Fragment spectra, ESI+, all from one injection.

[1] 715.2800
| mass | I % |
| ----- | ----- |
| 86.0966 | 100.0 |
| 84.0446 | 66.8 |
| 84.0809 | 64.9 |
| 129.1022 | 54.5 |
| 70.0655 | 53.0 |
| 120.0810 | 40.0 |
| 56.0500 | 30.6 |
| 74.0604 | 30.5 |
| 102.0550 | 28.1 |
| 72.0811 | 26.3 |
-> Small ions: 129.1022 C6H13N2O+, 120.0810 C8H10N+, 102.0550 C4H8NO2+, 86.0966 C5H12N+, 84.0809 C5H10N+, 84.0446 C4H6NO+, 74.0604 C3H8NO+, 72.0811 C4H10N+, 70.0655 C4H8N+, 56.0500 C3H6N+. Often a marker: 120.0810 (phenylalanine immonium), 86.0966 (leucine or isoleucine immonium), 84.0809 (lysine or pipecolate immonium); isomers are possible. Retention 5.0 min.

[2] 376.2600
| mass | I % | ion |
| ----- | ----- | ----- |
| 376.2599 | 100.0 | C21H34N3O3+ precursor |
| 302.1861 | 15.7 | C17H24N3O2+ |
| 57.0704 | 11.7 | C4H9+ |
| 293.1853 | 7.8 | C16H25N2O3+ |
| 209.1286 | 7.6 | C11H17N2O2+ |
| 292.2023 | 6.0 | C16H26N3O2+ |
| 275.1745 | 3.5 | C16H23N2O2+ |
| 218.1294 | 2.0 | C12H16N3O+ |
| 358.2502 | 1.0 | C21H32N3O2+ |
| 303.1890 | 0.9 |  |
-> Likely CC(C)(C)C(=O)Nc1cc(NC(=O)C(C)(C)C)cc(NC(=O)C(C)(C)C)c1 (C21H33N3O3, [M+H]+). Class: Benzene and substituted derivatives. Retention 5.2 min.
Candidates for C21H33N3O3 [M+H]+, with the chance of each: CC(C)(C)C(=O)Nc1cc(NC(=O)C(C)(C)C)cc(NC(=O)C(C)(C)C)c1 76%; not listed 24%

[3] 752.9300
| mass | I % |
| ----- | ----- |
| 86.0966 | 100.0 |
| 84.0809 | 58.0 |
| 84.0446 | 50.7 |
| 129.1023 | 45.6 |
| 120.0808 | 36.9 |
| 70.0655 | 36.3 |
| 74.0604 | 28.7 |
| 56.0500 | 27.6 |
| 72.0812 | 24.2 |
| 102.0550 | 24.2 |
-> Small ions: 129.1023 C6H13N2O+, 120.0808 C8H10N+, 102.0550 C4H8NO2+, 86.0966 C5H12N+, 84.0809 C5H10N+, 84.0446 C4H6NO+, 74.0604 C3H8NO+, 72.0812 C4H10N+, 70.0655 C4H8N+, 56.0500 C3H6N+. Often a marker: 120.0808 (phenylalanine immonium), 86.0966 (leucine or isoleucine immonium), 84.0809 (lysine or pipecolate immonium); isomers are possible. Retention 5.3 min.

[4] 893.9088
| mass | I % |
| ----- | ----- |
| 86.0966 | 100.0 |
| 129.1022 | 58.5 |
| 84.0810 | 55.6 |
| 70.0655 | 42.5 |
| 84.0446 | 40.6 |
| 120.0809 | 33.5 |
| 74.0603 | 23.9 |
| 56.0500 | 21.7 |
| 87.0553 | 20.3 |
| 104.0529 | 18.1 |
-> Small ions: 129.1022 C6H13N2O+, 120.0809 C8H10N+, 87.0553 C3H7N2O+, 86.0966 C5H12N+, 84.0810 C5H10N+, 84.0446 C4H6NO+, 74.0603 C3H8NO+, 70.0655 C4H8N+, 56.0500 C3H6N+. Often a marker: 120.0809 (phenylalanine immonium), 86.0966 (leucine or isoleucine immonium), 84.0810 (lysine or pipecolate immonium); isomers are possible. Retention 5.3 min.

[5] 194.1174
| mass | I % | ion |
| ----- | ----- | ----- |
| 194.1177 | 100.0 | C11H16NO2+ precursor |
| 135.0441 | 76.0 | C8H7O2+ |
| 58.0657 | 17.7 | C3H8N+ |
| 107.0492 | 3.4 | C7H7O+ |
| 136.0471 | 2.3 |  |
-> [M]+ of C11H16NO2; best candidate, uncertain: (4-carboxyphenyl)methyl-trimethylazanium, C[N+](C)(C)Cc1ccc(C(=O)O)cc1. Retention 5.3 min.
Candidates for C11H16NO2 [M]+, with the chance of each: (4-carboxyphenyl)methyl-trimethylazanium, C[N+](C)(C)Cc1ccc(C(=O)O)cc1 58%; (3-carboxyphenyl)methyl-trimethylazanium, C[N+](C)(C)Cc1cccc(C(=O)O)c1 6%; not listed 36%

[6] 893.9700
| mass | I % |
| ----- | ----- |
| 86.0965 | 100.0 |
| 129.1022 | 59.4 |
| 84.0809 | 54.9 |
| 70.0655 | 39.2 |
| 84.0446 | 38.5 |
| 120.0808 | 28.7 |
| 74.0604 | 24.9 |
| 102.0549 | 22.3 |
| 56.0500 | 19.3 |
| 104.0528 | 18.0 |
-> Small ions: 129.1022 C6H13N2O+, 120.0808 C8H10N+, 102.0549 C4H8NO2+, 86.0965 C5H12N+, 84.0809 C5H10N+, 84.0446 C4H6NO+, 74.0604 C3H8NO+, 70.0655 C4H8N+, 56.0500 C3H6N+. Often a marker: 120.0808 (phenylalanine immonium), 86.0965 (leucine or isoleucine immonium), 84.0809 (lysine or pipecolate immonium); isomers are possible. Retention 5.4 min.

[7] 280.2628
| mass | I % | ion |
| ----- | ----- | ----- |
| 280.2633 | 100.0 | C18H34NO+ precursor |
| 81.0701 | 14.6 | C6H9+ |
| 95.0855 | 13.8 | C7H11+ |
| 250.2527 | 12.2 | C17H32N+ |
| 56.0500 | 12.2 | C3H6N+ |
| 262.2528 | 11.8 | C18H32N+ |
| 67.0546 | 11.3 | C5H7+ |
| 69.0703 | 11.2 | C5H9+ |
| 55.0548 | 7.7 | C4H7+ |
| 83.0855 | 6.5 | C6H11+ |
-> A weak lead: SPB 18:2;O2, C18H35NO2, [M+H-H2O]+. Retention 5.4 min.

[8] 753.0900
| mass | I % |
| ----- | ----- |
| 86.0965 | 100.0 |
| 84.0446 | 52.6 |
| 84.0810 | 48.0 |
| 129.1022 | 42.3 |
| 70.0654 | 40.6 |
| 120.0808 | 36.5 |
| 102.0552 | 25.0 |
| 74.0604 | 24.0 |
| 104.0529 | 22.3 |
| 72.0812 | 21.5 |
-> Small ions: 129.1022 C6H13N2O+, 120.0808 C8H10N+, 102.0552 C4H8NO2+, 86.0965 C5H12N+, 84.0810 C5H10N+, 84.0446 C4H6NO+, 74.0604 C3H8NO+, 72.0812 C4H10N+, 70.0654 C4H8N+. Often a marker: 120.0808 (phenylalanine immonium), 86.0965 (leucine or isoleucine immonium), 84.0810 (lysine or pipecolate immonium); isomers are possible. Retention 5.4 min.

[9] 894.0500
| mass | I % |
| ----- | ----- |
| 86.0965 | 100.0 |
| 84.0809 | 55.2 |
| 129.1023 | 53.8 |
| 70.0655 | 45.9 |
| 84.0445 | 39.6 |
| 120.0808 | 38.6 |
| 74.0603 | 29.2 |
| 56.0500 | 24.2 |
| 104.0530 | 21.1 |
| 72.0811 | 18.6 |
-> Small ions: 129.1023 C6H13N2O+, 120.0808 C8H10N+, 86.0965 C5H12N+, 84.0809 C5H10N+, 84.0445 C4H6NO+, 74.0603 C3H8NO+, 72.0811 C4H10N+, 70.0655 C4H8N+, 56.0500 C3H6N+. Often a marker: 120.0808 (phenylalanine immonium), 86.0965 (leucine or isoleucine immonium), 84.0809 (lysine or pipecolate immonium); isomers are possible. Retention 5.5 min.

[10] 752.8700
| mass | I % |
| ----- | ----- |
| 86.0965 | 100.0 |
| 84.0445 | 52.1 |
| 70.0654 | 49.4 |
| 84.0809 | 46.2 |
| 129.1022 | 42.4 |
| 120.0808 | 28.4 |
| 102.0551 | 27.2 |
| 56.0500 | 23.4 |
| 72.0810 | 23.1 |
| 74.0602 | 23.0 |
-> Small ions: 129.1022 C6H13N2O+, 120.0808 C8H10N+, 102.0551 C4H8NO2+, 86.0965 C5H12N+, 84.0809 C5H10N+, 84.0445 C4H6NO+, 74.0602 C3H8NO+, 72.0810 C4H10N+, 70.0654 C4H8N+, 56.0500 C3H6N+. Often a marker: 120.0808 (phenylalanine immonium), 86.0965 (leucine or isoleucine immonium), 84.0809 (lysine or pipecolate immonium); isomers are possible. Retention 5.6 min.

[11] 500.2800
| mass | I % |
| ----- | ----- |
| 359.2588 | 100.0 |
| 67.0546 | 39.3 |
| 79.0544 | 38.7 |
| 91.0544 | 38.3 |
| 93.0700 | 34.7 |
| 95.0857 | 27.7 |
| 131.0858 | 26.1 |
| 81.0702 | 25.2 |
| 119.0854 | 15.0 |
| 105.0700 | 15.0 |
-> Candidate ion formulas, none certain: C32H38NO4+ (score 0.64, explains 90%). Assuming C32H38NO4+: fragment formulas: 131.0858 C10H11+, 119.0854 C9H11+, 105.0700 C8H9+, 95.0857 C7H11+, 93.0700 C7H9+, 91.0544 C7H7+, 81.0702 C6H9+, 79.0544 C6H7+, 67.0546 C5H7+. Retention 5.6 min.

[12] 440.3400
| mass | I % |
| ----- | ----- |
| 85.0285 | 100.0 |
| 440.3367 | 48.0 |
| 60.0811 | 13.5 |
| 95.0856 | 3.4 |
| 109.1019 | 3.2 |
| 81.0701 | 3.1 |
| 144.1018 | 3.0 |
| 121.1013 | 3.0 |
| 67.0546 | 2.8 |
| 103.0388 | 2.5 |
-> Small ions: 85.0285 C4H5O2+, 60.0811 C3H10N+. Often a marker: 85.0285 (the acylcarnitine marker); isomers are possible. Retention 5.7 min.

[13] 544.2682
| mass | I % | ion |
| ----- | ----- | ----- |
| 184.0734 | 100.0 | C5H15NO4P+ |
| 88.0394 | 49.2 | C3H6NO2+ |
| 106.0499 | 27.1 | C3H8NO3+ |
| 185.0772 | 22.0 |  |
| 98.9842 | 17.9 | H4O4P+ |
| 86.0966 | 16.4 | C5H12N+ |
| 359.2564 | 13.8 |  |
| 131.0860 | 13.5 | C10H11+ |
| 483.1890 | 11.8 |  |
| 93.0700 | 11.0 | C7H9+ |
-> Likely the lipid LPS 20:5 (C26H42NO9P, [M+H]+). Retention 5.7 min.

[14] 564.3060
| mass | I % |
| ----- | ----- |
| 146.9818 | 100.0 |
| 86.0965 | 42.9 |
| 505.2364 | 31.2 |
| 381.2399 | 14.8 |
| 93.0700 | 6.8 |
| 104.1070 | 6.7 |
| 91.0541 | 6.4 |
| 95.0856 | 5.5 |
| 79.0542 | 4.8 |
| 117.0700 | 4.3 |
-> Small ions: 104.1070 C5H14NO+, 95.0856 C7H11+, 93.0700 C7H9+, 91.0541 C7H7+, 86.0965 C5H12N+. Often a marker: 86.0965 (leucine or isoleucine immonium); isomers are possible. Retention 5.7 min.

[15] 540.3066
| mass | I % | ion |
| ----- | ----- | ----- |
| 146.9818 | 100.0 | C2H5NaO4P+ |
| 481.2323 | 40.1 | C23H39NaO7P+ |
| 86.0966 | 30.6 | C5H12N+ |
| 67.0545 | 5.7 | C5H7+ |
| 104.1069 | 5.7 | C5H14NO+ |
| 357.2385 | 5.1 |  |
| 540.3083 | 4.7 | C26H48NNaO7P+ precursor |
| 93.0701 | 4.7 | C7H9+ |
| 107.0856 | 4.4 | C8H11+ |
| 335.2586 | 4.4 | C21H35O3+ |
-> A weak lead: LPC 18:3, C26H48NO7P, [M+Na]+. Retention 5.7 min.

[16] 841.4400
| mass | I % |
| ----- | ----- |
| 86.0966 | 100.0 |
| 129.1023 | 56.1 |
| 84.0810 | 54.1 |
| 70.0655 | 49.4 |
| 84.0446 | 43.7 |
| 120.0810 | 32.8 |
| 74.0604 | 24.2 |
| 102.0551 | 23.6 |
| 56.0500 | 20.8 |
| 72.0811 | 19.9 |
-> Small ions: 129.1023 C6H13N2O+, 120.0810 C8H10N+, 102.0551 C4H8NO2+, 86.0966 C5H12N+, 84.0810 C5H10N+, 84.0446 C4H6NO+, 74.0604 C3H8NO+, 72.0811 C4H10N+, 70.0655 C4H8N+, 56.0500 C3H6N+. Often a marker: 120.0810 (phenylalanine immonium), 86.0966 (leucine or isoleucine immonium), 84.0810 (lysine or pipecolate immonium); isomers are possible. Retention 5.7 min.

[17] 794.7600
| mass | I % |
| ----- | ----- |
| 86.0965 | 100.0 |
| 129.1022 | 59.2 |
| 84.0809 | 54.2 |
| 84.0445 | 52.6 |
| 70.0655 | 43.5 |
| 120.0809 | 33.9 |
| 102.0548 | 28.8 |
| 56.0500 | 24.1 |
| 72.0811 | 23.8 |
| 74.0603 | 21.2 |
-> Small ions: 129.1022 C6H13N2O+, 120.0809 C8H10N+, 102.0548 C4H8NO2+, 86.0965 C5H12N+, 84.0809 C5H10N+, 84.0445 C4H6NO+, 74.0603 C3H8NO+, 72.0811 C4H10N+, 70.0655 C4H8N+, 56.0500 C3H6N+. Often a marker: 120.0809 (phenylalanine immonium), 86.0965 (leucine or isoleucine immonium), 84.0809 (lysine or pipecolate immonium); isomers are possible. Retention 5.8 min.

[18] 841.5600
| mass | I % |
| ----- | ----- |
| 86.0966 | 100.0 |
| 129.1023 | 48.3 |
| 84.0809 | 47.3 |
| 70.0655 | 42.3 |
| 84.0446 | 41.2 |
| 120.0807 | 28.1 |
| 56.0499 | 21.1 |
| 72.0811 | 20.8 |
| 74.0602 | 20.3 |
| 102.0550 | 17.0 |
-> Small ions: 129.1023 C6H13N2O+, 120.0807 C8H10N+, 102.0550 C4H8NO2+, 86.0966 C5H12N+, 84.0809 C5H10N+, 84.0446 C4H6NO+, 74.0602 C3H8NO+, 72.0811 C4H10N+, 70.0655 C4H8N+, 56.0499 C3H6N+. Often a marker: 120.0807 (phenylalanine immonium), 86.0966 (leucine or isoleucine immonium), 84.0809 (lysine or pipecolate immonium); isomers are possible. Retention 5.8 min.

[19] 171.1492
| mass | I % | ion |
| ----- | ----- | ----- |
| 89.0710 | 100.0 | C3H9N2O+ |
| 171.1493 | 97.0 | C9H19N2O+ precursor |
| 72.0447 | 69.1 | C3H6NO+ |
| 148.9775 | 19.9 |  |
| 83.0856 | 18.5 | C6H11+ |
| 130.9666 | 9.8 |  |
| 116.9720 | 8.6 |  |
| 55.0546 | 7.6 | C4H7+ |
| 92.0497 | 5.6 | C6H6N+ |
| 107.9504 | 3.2 |  |
-> [M+H]+ of C9H18N2O; best candidate, uncertain: 3-Cyclohexyl-1,1-dimethylurea, CN(C)C(=O)NC1CCCCC1. Retention 5.8 min.
Candidates for C9H18N2O [M+H]+, with the chance of each: 3-Cyclohexyl-1,1-dimethylurea, CN(C)C(=O)NC1CCCCC1 58%; not listed 42%

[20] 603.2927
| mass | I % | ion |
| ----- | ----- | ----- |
| 155.0105 | 100.0 | C3H8O5P+ |
| 269.2268 | 69.1 | C20H29+ |
| 287.2373 | 57.9 | C20H31O+ |
| 98.9843 | 39.6 | H4O4P+ |
| 361.2758 | 32.4 |  |
| 133.1012 | 24.1 | C10H13+ |
| 203.1796 | 21.5 | C15H23+ |
| 189.1641 | 20.1 | C14H21+ |
| 245.2264 | 18.9 | C18H29+ |
| 121.1012 | 17.3 | C9H13+ |
-> Best ion formula, uncertain: C29H48O11P+. Retention 5.8 min.

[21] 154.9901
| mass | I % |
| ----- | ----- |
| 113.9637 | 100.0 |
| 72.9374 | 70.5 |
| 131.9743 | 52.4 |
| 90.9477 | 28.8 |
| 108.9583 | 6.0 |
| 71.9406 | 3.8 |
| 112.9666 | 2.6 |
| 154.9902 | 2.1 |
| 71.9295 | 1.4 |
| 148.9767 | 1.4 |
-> Reads as inorganic or metal-containing ion. Retention 5.8 min.

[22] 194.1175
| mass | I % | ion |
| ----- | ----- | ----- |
| 194.1176 | 100.0 | C11H16NO2+ precursor |
| 135.0441 | 70.8 | C8H7O2+ |
| 58.0656 | 21.2 | C3H8N+ |
| 107.0491 | 3.5 | C7H7O+ |
| 136.0472 | 2.6 |  |
-> [M]+ of C11H16NO2; best candidate, uncertain: (4-carboxyphenyl)methyl-trimethylazanium, C[N+](C)(C)Cc1ccc(C(=O)O)cc1. Retention 5.9 min.
Candidates for C11H16NO2 [M]+, with the chance of each: (4-carboxyphenyl)methyl-trimethylazanium, C[N+](C)(C)Cc1ccc(C(=O)O)cc1 58%; (3-carboxyphenyl)methyl-trimethylazanium, C[N+](C)(C)Cc1cccc(C(=O)O)c1 6%; not listed 36%

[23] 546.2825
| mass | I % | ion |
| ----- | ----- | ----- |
| 361.2741 | 100.0 | C23H37O3+ |
| 67.0546 | 45.7 | C5H7+ |
| 81.0701 | 43.7 | C6H9+ |
| 91.0543 | 43.4 | C7H7+ |
| 119.0857 | 42.0 | C9H11+ |
| 95.0856 | 41.6 | C7H11+ |
| 93.0700 | 40.6 | C7H9+ |
| 79.0544 | 35.6 | C6H7+ |
| 105.0699 | 29.1 | C8H9+ |
| 133.1013 | 27.6 | C10H13+ |
-> A weak lead: LPS 20:4, C26H44NO9P, [M+H]+. Retention 5.9 min.

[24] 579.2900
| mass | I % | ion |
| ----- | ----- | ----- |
| 155.0106 | 100.0 | C3H8O5P+ |
| 98.9842 | 38.9 | H4O4P+ |
| 81.0700 | 35.5 | C6H9+ |
| 337.2728 | 32.8 | C21H37O3+ |
| 95.0854 | 20.2 | C7H11+ |
| 67.0546 | 16.7 | C5H7+ |
| 109.1014 | 14.5 | C8H13+ |
| 245.2261 | 8.0 | C18H29+ |
| 104.1069 | 6.5 |  |
| 133.1015 | 6.2 | C10H13+ |
-> Best ion formula, uncertain: C27H48O11P+. Class: Glycerophospholipids. Retention 5.9 min.

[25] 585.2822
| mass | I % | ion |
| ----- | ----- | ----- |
| 155.0104 | 100.0 | C3H8O5P+ |
| 98.9843 | 63.6 | H4O4P+ |
| 361.2735 | 54.3 | C23H37O3+ |
| 269.2274 | 38.1 | C20H29+ |
| 95.0855 | 28.9 | C7H11+ |
| 131.0854 | 17.0 | C10H11+ |
| 105.0701 | 16.5 | C8H9+ |
| 81.0335 | 15.9 | C5H5O+ |
| 145.1015 | 15.7 | C11H13+ |
| 91.0542 | 15.1 | C7H7+ |
-> A weak lead: LPI 20:4, C29H49O12P, [M+H-2H2O]+. Retention 5.9 min.

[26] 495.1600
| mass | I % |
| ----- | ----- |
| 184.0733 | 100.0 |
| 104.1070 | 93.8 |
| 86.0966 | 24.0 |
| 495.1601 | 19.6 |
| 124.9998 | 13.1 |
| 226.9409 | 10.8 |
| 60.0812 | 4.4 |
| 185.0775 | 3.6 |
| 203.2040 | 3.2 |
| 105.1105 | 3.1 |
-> Small ions: 104.1070 C5H14NO+, 86.0966 C5H12N+. Often a marker: 104.1070 (choline); isomers are possible. Retention 5.9 min.

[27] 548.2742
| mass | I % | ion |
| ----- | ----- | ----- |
| 505.2330 | 100.0 | C25H39NaO7P+ |
| 88.0394 | 83.3 | C3H6NO2+ |
| 106.0499 | 53.0 | C3H8NO3+ |
| 487.2223 | 31.6 | C25H37NaO6P+ |
| 184.0734 | 30.2 |  |
| 98.9842 | 28.5 |  |
| 120.9662 | 24.9 |  |
| 195.0030 | 22.1 | C3H9NaO6P+ |
| 91.0543 | 21.5 | C7H7+ |
| 362.2783 | 20.9 |  |
-> Composition C27H44NNaO7P+; not identified further. Class: Glycerophospholipids. This scan alone may not settle the call. Retention 6.0 min.

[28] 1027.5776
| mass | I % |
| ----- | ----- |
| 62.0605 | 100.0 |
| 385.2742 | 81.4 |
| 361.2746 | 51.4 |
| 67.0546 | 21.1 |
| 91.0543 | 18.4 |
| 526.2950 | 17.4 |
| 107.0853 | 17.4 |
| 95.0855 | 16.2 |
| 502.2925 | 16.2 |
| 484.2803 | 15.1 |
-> Small ions: 107.0853 C8H11+, 95.0855 C7H11+, 91.0543 C7H7+, 67.0546 C5H7+, 62.0605 C2H8NO+. Often a marker: 91.0543 (benzyl or tropylium); isomers are possible. Retention 6.0 min.

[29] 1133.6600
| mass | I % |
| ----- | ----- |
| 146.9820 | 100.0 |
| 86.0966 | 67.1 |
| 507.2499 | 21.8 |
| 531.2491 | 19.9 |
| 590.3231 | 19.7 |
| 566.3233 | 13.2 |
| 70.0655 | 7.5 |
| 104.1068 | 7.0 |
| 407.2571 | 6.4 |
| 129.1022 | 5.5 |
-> Small ions: 129.1022 C6H13N2O+, 104.1068 C5H14NO+, 86.0966 C5H12N+, 70.0655 C4H8N+. Often a marker: 86.0966 (leucine or isoleucine immonium); isomers are possible. Retention 6.0 min.

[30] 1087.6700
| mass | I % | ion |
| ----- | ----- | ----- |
| 184.0734 | 100.0 | C5H15NO4P+ |
| 86.0966 | 39.1 | C5H12N+ |
| 146.9814 | 20.6 |  |
| 617.1237 | 6.6 |  |
| 781.8541 | 6.0 |  |
| 830.6582 | 6.0 |  |
| 437.9455 | 5.5 |  |
| 116.9502 | 5.4 |  |
| 77.9451 | 5.2 |  |
| 59.0742 | 4.7 |  |
-> Likely the lipid LPC 20:4 (C28H50NO7P, [2M+H]+). This ion alone may not settle the call. Retention 6.0 min.

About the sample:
Organism or sample type: Mus musculus
Mass spectrometer: Q Exactive
Sample: material: liver; extract: methanol-water (1:1); method: reverse phase C18, positive ESI, Q Exactive
Project: ABX 3D Mouse Plates 1-16
Accession: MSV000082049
